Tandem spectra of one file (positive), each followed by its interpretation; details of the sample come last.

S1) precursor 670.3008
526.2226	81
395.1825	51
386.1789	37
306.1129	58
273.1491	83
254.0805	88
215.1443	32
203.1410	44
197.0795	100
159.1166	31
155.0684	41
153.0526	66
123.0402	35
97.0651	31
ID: By mass alone: 159.1166 C12H15+. No confident formula. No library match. RT = 282 s

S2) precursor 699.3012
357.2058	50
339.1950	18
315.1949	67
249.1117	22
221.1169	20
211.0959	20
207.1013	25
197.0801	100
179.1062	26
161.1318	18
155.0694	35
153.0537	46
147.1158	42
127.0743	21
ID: By mass alone: 161.1318 C12H17+, 155.0694 C8H11O3+, 153.0537 C8H9O3+, 147.1158 C11H15+. No confident formula. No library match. RT = 284 s

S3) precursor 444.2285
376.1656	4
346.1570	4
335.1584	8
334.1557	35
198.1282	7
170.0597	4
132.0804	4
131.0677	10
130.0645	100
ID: Likely Puberulin, C=CC(C)(C)C12CC3C(=O)NC(Cc4ccccc4)C(=O)N3C1N(C(C)=O)c1ccccc12 or a close isomer (C27H29N3O3, [M+H]+). RT = 264 s.
Chance of each structure for C27H29N3O3 [M+H]+: 77% Puberulin, C=CC(C)(C)C12CC3C(=O)NC(Cc4ccccc4)C(=O)N3C1N(C(C)=O)c1ccccc12; 23% none of these
Peaks: 130.0645 C9H8N+; 334.1557 C22H22O3+•; 346.1570 C26H20N+ loss of CH10N2O3

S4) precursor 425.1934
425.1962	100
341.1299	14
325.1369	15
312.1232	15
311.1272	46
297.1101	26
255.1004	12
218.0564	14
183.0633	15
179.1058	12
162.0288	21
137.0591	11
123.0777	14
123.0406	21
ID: By mass alone: 162.0288 C7H4N3O2+, 137.0591 C8H9O2+. No confident formula. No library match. RT = 280 s

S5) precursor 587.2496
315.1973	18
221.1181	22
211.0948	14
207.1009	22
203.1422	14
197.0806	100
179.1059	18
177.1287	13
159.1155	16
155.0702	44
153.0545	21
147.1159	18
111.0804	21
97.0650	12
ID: Best ion formula, uncertain: C31H39O11+. RT = 272 s.
Peaks: 97.0650 C6H9O+; 111.0804 C7H11O+; 147.1159 C11H15+; 153.0545 C8H9O3+; 155.0702 C8H11O3+; 159.1155 C12H15+; 179.1059 C11H15O2+; 203.1422 C14H19O+; 207.1009 C12H15O3+; 211.0948 C11H15O4+

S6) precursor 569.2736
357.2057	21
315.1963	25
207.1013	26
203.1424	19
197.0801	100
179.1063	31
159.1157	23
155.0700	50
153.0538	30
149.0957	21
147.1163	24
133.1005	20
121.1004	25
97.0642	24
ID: By mass alone: 155.0700 C8H11O3+, 153.0538 C8H9O3+, 149.0957 C10H13O+, 147.1163 C11H15+, 133.1005 C10H13+, 121.1004 C9H13+, 97.0642 C6H9O+. No confident formula. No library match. RT = 269 s

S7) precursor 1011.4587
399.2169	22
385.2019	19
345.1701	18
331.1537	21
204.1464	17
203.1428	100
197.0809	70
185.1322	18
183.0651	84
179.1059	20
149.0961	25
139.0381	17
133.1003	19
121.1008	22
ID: By mass alone: 139.0381 C7H7O3+, 133.1003 C10H13+, 121.1008 C9H13+. No confident formula. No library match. RT = 272 s

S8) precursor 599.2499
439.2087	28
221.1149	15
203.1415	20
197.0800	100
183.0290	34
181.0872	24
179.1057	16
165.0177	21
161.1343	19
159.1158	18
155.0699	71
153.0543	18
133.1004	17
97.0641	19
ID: By mass alone: 159.1158 C12H15+, 155.0699 C8H11O3+, 153.0543 C8H9O3+, 133.1004 C10H13+, 97.0641 C6H9O+. No confident formula. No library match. RT = 264 s

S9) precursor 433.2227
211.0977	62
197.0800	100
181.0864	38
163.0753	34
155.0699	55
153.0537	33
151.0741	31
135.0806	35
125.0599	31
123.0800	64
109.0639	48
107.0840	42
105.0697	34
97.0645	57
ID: Best ion formula, uncertain: C24H33O7+. RT = 274 s.
Peaks: 97.0645 C6H9O+; 105.0697 C8H9+; 109.0639 C7H9O+; 125.0599 C7H9O2+; 135.0806 C9H11O+; 151.0741 C9H11O2+; 153.0537 C8H9O3+; 155.0699 C8H11O3+; 163.0753 C10H11O2+

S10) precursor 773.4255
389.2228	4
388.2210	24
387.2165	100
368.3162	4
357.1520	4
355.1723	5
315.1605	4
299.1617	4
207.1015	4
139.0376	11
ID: Best ion formula, uncertain: C46H61O10+. Another ion of the same compound would help confirm this. RT = 291 s

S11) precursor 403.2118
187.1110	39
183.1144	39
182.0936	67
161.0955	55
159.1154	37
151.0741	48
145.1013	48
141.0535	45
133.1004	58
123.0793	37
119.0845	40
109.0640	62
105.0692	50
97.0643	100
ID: Best ion formula, uncertain: C23H31O6+. RT = 288 s.
Peaks: 97.0643 C6H9O+; 105.0692 C8H9+; 109.0640 C7H9O+; 119.0845 C9H11+; 133.1004 C10H13+; 141.0535 C7H9O3+; 145.1013 C11H13+; 151.0741 C9H11O2+; 159.1154 C12H15+; 161.0955 C11H13O+; 182.0936 C10H14O3+•; 187.1110 C13H15O+

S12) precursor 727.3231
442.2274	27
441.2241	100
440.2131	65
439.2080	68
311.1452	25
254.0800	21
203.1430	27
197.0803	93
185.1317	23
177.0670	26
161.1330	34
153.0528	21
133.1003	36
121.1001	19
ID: By mass alone: 133.1003 C10H13+. No confident formula. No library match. RT = 269 s

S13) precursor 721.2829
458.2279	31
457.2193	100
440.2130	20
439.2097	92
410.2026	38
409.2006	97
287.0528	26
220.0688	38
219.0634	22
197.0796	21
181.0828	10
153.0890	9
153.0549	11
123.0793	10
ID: No confident formula. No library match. RT = 286 s

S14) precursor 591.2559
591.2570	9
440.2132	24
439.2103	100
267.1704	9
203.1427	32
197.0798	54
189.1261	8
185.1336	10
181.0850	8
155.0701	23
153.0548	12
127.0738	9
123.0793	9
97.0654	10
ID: By mass alone: 155.0701 C8H11O3+. No confident formula. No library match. RT = 269 s

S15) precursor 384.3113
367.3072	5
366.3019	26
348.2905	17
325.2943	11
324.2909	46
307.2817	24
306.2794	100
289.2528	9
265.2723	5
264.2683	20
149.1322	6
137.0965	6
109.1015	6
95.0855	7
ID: Ion formula C22H42NO4+; adduct and structure open. RT = 270 s

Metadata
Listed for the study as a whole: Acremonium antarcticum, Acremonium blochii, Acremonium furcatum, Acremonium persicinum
Acquired on: impact HD
Preparation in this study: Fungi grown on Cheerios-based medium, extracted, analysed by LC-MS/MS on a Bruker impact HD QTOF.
Medium: Cheerios-based medium
Method: LC-MS/MS, Bruker impact HD
Project: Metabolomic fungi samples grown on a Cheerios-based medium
Tags: Metabolomic, fungi, Microbes, Cheerios
